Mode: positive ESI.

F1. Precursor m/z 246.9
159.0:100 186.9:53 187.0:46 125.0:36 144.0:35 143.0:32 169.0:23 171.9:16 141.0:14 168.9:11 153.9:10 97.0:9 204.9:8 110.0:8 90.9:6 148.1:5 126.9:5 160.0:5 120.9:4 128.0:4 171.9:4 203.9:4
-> Reads as inorganic or metal-containing ion. A better scan would help confirm this. tR 2.6 min.

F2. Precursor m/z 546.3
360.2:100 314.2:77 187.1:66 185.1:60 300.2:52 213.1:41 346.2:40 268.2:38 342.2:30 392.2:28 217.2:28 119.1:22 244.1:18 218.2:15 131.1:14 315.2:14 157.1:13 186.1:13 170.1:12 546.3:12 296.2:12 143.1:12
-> Ion C29H40NO9+, likely [M+H]+ of C29H39NO9; structure open. Class: Carboxylic acids and derivatives. tR 3.5 min.
Chance of each structure: COC1C2=C(C(=O)N(C(CCC(=O)O)C(=O)O)C2)C2(C)CCCC(C)(C)C2C1OC(=O)C=CC=CC=CCO as [M+H]+ (in silico) (0.05); COC1C2=C(C(=O)N(C(CCC(=O)O)C(=O)O)C2)C2(C)CCCC(C)(C)C2C1OC(=O)C=CC=CC1OC1C as [M+H]+ (in silico) (0.05); COC1C2=C(C(=O)N(C(CCC(=O)O)C(=O)O)C2)C2(C)CCCC(C)(C)C2C1OC(=O)C=CC=CC(O)C(C)O as [M+H-H2O]+ (in silico) (0.04); not listed (0.86)

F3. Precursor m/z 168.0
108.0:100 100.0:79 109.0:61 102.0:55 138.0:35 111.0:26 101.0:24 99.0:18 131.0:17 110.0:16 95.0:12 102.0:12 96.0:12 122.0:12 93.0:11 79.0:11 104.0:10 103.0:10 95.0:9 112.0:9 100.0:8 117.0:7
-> Reads as magnesium adduct ion (MgC5H8N2OS+). tR 1.8 min.

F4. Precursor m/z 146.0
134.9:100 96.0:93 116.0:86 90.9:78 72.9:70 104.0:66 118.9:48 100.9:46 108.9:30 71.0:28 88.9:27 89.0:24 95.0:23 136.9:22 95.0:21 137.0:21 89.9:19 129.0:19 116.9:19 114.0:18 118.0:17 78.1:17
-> Reads as inorganic or metal-containing ion. A better scan would help confirm this. tR 1.8 min.

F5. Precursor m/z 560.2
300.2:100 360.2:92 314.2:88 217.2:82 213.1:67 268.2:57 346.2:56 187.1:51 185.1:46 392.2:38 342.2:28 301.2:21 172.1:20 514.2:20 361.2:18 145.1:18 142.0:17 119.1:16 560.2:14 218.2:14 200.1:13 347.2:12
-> Tentative composition C29H38NO10+. tR 3.5 min.
Chance of each structure for C29H37NO10 [M+H]+: COC1C2=C(C(=O)N(C(CCC(=O)O)C(=O)O)C2)C2(C)CCCC(C)(C)C2C1OC(=O)C=CC=CC=CC(=O)O (in silico) (0.11); not listed (0.89)

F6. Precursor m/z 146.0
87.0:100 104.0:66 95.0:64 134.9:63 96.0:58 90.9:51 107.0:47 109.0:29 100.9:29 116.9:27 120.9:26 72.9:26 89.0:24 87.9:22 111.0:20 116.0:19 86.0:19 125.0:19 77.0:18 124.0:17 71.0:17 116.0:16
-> Reads as inorganic or metal-containing ion. A better scan would help confirm this. tR 2.3 min.

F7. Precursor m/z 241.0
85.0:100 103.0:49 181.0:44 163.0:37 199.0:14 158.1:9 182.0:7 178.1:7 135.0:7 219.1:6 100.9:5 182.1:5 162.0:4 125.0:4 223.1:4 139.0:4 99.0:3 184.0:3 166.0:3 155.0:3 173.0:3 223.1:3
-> Reads as inorganic or metal-containing ion. tR 2.8 min.

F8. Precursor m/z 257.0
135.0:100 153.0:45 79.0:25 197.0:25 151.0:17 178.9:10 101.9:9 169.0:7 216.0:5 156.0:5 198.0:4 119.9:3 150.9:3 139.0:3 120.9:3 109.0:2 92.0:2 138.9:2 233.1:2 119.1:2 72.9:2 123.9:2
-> Reads as inorganic or metal-containing ion. tR 2.1 min.

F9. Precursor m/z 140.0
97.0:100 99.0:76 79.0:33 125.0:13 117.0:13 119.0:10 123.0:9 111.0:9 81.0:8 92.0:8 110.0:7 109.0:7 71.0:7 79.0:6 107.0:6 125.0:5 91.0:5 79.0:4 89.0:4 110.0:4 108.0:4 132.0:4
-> Tentative composition C2H7NO4P+. A better scan would help confirm this. tR 0.6 min.

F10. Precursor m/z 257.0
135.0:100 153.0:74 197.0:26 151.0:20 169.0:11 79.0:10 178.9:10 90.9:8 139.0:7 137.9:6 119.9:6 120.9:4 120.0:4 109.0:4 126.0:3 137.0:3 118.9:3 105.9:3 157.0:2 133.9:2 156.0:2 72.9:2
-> Reads as inorganic or metal-containing ion. tR 1.6 min.

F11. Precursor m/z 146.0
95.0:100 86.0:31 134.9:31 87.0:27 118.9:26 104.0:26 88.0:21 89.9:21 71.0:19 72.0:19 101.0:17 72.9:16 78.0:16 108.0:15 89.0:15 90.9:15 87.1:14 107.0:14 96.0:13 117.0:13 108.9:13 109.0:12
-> Reads as inorganic or metal-containing ion. A better scan would help confirm this. tR 1.0 min.

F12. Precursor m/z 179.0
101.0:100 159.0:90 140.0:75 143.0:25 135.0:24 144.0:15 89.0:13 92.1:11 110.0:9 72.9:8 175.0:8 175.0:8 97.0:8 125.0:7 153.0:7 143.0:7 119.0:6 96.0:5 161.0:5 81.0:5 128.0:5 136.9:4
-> Tentative composition C4H12NaO2S2+. A better scan would help confirm this. tR 1.4 min.

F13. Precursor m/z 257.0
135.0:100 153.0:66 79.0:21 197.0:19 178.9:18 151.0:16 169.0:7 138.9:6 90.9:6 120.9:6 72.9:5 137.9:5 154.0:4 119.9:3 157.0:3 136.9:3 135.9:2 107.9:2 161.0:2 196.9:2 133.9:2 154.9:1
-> Reads as inorganic or metal-containing ion. tR 0.6 min.

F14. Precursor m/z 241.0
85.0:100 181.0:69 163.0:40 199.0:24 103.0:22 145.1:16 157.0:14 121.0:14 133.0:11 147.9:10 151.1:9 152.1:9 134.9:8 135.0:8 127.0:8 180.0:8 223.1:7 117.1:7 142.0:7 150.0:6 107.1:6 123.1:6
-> Reads as inorganic or metal-containing ion. A better scan would help confirm this. tR 2.0 min.

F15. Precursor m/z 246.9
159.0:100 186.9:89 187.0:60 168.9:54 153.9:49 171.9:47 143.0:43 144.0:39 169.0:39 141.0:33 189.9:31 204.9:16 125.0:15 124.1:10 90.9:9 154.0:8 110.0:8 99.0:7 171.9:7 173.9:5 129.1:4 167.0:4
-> Reads as inorganic or metal-containing ion. A better scan would help confirm this. tR 3.1 min.

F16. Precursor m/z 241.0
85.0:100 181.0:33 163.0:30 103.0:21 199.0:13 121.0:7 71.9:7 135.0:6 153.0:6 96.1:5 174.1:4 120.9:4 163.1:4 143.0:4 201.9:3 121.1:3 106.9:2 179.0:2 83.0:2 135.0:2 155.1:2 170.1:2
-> Reads as inorganic or metal-containing ion. tR 2.4 min.

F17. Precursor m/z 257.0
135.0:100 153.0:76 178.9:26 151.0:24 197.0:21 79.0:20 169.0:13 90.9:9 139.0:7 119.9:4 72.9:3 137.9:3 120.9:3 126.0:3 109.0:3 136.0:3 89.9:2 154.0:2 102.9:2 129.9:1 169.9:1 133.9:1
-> Reads as inorganic or metal-containing ion. tR 1.1 min.

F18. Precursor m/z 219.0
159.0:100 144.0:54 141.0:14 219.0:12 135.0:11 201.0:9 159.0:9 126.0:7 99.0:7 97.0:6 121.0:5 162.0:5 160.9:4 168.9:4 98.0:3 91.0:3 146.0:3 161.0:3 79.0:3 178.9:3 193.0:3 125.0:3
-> Reads as inorganic or metal-containing ion. A better scan would help confirm this. tR 1.2 min.

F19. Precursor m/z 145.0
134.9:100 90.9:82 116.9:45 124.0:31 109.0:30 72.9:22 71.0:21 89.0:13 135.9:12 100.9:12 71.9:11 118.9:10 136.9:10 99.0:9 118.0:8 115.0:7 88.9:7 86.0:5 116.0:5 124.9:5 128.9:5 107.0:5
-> Reads as inorganic or metal-containing ion. tR 0.5 min.

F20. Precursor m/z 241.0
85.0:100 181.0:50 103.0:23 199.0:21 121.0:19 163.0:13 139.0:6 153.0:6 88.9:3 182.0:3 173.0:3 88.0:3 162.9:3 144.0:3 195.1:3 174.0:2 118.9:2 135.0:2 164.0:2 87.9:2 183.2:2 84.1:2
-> Reads as inorganic or metal-containing ion. tR 0.9 min.

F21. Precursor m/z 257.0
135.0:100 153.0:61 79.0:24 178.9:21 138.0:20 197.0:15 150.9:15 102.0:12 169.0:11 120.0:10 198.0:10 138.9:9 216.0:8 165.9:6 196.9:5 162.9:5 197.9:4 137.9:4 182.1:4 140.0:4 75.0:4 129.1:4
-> Reads as inorganic or metal-containing ion. tR 2.6 min.

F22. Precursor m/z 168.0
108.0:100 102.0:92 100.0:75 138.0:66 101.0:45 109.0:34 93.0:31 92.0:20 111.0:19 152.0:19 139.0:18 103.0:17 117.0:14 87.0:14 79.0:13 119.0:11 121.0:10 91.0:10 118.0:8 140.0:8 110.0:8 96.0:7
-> Reads as magnesium adduct ion (MgC5H8N2OS+). tR 2.8 min.

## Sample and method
Mass spectrometer: Maxis II HD Bruker q-TOF
Run type: standard
Project: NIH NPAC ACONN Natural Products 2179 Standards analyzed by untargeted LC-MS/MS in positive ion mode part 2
